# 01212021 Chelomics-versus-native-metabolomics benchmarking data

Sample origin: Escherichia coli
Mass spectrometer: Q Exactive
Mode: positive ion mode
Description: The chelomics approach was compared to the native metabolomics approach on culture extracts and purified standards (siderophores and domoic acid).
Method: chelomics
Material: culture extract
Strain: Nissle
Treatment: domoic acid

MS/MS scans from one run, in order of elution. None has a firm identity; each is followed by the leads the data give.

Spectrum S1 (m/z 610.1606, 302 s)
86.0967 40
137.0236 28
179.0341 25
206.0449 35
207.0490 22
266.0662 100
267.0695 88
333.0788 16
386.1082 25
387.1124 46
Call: By mass alone: 86.0967 C5H12N+. Often a marker: 86.0967 (leucine or isoleucine immonium); isomers are possible. No formula scored well. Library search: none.

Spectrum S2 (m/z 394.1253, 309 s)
84.0811 6 C5H10N+
86.0967 10 C5H12N+
120.0811 11 C8H10N+
166.0867 5 C9H12NO2+
173.0716 5 C10H9N2O+
174.0788 6 C10H10N2O+•
188.0732 4
289.0546 6 C10H15N3O3S2+•
362.0988 6 C17H20N3O2S2+ (loss of CH4O)
394.1259 100 precursor
Call: Ion formula probably C18H24N3O3S2+.

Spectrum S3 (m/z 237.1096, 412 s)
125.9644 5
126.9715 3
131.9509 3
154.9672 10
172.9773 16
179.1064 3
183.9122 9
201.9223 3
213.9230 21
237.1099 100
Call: Composition C11H18NaO4+; not identified further. This ion alone may not settle the call.

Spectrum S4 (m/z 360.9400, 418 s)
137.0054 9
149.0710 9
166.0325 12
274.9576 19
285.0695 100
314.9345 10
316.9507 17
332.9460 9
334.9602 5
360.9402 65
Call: Losses from the precursor: CO2 to 316.9507, CH2O2 to 314.9345. No formula scored well. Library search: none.

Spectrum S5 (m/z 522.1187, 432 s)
134.0843 4
159.1159 4
162.9200 4
256.0618 10
317.0392 16 C13H14N2NaO2S2+
387.0810 51 C17H20N2NaO3S2+
405.0909 18 C17H22N2NaO4S2+
469.2469 5
522.1170 100 precursor
Call: Likely formula C21H29N3O5S3 ([M+Na]+, ion C21H29N3NaO5S3+). Class: Carboxylic acids and derivatives.

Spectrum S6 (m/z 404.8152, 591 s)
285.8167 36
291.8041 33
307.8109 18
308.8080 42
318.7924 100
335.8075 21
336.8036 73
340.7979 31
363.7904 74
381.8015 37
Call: Likely inorganic or metal-containing ion.

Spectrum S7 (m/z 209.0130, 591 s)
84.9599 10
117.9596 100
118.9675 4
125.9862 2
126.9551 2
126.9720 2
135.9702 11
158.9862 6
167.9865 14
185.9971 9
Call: Likely inorganic or metal-containing ion.

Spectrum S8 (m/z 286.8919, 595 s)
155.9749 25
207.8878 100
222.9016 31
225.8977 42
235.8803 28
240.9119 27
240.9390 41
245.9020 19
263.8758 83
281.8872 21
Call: Likely inorganic or metal-containing ion.
